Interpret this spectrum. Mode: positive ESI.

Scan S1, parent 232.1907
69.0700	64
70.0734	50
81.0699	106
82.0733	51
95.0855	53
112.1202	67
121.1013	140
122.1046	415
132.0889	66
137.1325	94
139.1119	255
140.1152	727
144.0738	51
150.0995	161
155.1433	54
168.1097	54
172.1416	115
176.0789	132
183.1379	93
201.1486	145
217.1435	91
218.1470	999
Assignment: Ion C12H26NO3+, likely [M+NH4]+ of C12H22O3; structure open. Much of the strong signal is not assigned to this ion. Elutes at 1180 s.

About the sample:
Source given for the study: environmental samples
Preparation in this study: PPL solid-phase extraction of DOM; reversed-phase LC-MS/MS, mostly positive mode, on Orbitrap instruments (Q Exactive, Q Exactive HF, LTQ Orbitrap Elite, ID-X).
Material: algae extract 5% in marine DOM
Method: laboratory 24
Extract: PPL solid-phase extraction
Study: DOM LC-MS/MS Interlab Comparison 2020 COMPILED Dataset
